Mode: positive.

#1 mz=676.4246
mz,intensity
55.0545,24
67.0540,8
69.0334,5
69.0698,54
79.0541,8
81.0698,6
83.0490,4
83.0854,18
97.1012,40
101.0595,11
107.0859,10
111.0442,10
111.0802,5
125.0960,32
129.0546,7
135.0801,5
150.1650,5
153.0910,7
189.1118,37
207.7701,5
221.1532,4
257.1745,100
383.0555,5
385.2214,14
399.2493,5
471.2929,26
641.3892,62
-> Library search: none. Candidate ion formulas, none certain: C34H62NO12+ 0.28. Precursor loses H2O + NH3 to 641.3892. Fragments with one fitting formula: 125.0960 C8H13O+, 97.1012 C7H13+, 83.0854 C6H11+, 69.0698 C5H9+, 55.0545 C4H7+. RT 7.4 min.

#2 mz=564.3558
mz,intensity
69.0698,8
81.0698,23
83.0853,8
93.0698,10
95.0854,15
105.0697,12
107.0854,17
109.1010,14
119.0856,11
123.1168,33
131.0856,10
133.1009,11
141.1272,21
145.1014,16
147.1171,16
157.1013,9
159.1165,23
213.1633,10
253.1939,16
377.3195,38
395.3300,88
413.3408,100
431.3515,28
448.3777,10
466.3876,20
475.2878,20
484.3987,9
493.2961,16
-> Fragments: 159.1165 C12H15+, 141.1272 C9H17O+, 123.1168 C9H15+, 81.0698 C6H9+. Likely formula C28H50O8S ([M+NH4]+, ion C28H54NO8S+). Class: Steroids and steroid derivatives. (p = 0.85). RT 7.5 min.
Structure candidates for C28H50O8S [M+NH4]+, most likely first: CC(CCC(C)(O)C(C)(C)OS(=O)(=O)O)C1CCC2C3C(O)CC4CC(O)CCC4(C)C3CC(O)C12C (in silico): 0.13; not listed: 0.87

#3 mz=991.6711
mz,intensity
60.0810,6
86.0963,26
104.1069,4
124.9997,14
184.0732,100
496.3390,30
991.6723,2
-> Main product ions: 496.3390 C24H51NO7P+, 184.0732 C5H15NO4P+, 124.9997 C2H6O4P+, 86.0963 C5H12N+. Best ion formula, uncertain: C48H101N2O14P2+. (p = 0.73). RT 7.5 min.

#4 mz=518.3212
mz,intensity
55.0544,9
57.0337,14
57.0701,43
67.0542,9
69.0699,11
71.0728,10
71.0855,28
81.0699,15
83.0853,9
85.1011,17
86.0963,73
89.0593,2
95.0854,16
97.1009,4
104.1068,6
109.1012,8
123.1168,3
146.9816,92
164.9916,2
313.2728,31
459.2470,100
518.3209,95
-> Fragment formulas: 459.2470 C21H41NaO7P+, 146.9816 C2H5NaO4P+. Likely the lipid LPC 16:0 (C24H50NO7P, [M+Na]+). (p = 0.73). RT 7.5 min.

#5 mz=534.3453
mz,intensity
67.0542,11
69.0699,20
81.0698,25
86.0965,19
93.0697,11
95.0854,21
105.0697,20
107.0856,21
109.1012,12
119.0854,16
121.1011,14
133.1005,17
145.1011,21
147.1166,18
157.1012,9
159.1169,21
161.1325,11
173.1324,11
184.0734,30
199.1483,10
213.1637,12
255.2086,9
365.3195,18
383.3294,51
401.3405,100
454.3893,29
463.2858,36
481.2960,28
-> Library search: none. Formula: undetermined. Precursor loses SO3 to 454.3893. Fragments with one fitting formula: 159.1169 C12H15+, 145.1011 C11H13+, 107.0856 C8H11+, 95.0854 C7H11+, 81.0698 C6H9+. RT 7.5 min.

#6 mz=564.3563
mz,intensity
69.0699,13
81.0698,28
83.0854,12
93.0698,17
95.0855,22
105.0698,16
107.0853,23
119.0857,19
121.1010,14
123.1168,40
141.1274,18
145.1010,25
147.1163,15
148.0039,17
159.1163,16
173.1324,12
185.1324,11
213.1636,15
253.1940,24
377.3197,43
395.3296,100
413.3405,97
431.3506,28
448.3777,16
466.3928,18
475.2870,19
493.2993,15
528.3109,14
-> Fragment formulas: 123.1168 C9H15+, 81.0698 C6H9+. Likely formula C28H50O8S ([M+NH4]+, ion C28H54NO8S+). Class: Steroids and steroid derivatives. (p = 0.83). RT 7.5 min.
Structure candidates for C28H50O8S [M+NH4]+, most likely first: CC(CCC(C)(O)C(C)(C)OS(=O)(=O)O)C1CCC2C3C(O)CC4CC(O)CCC4(C)C3CC(O)C12C (in silico): 0.13; not listed: 0.87

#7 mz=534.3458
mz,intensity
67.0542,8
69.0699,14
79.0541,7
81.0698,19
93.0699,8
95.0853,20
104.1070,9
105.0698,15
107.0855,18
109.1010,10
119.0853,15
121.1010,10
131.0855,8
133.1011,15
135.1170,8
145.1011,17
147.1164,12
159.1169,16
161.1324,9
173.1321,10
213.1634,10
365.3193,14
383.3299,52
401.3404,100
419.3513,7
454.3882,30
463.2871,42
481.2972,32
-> Main product ions: 481.2972 C27H45O5S+, 463.2871 C27H43O4S+. The ion is C27H52NO7S+. Class: Steroids and steroid derivatives. (p = 0.99). RT 7.5 min.

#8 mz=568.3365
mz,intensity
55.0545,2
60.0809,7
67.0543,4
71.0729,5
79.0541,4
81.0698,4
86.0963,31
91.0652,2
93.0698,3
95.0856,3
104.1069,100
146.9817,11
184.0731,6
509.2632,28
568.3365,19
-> Fragments: 509.2632 C25H43NaO7P+, 104.1069 C5H14NO+, 86.0963 C5H12N+. A weak lead: LPC 20:3, C28H52NO7P, [M+Na]+. (p = 0.63). RT 7.5 min.

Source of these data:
Organism or sample type: Mus musculus
Instrument: Q Exactive
Extract: 70% methanol
Material: blood serum
Data set: BAAT knockout mouse metabolome
Tags: Mouse, bile acid, BAAT
MassIVE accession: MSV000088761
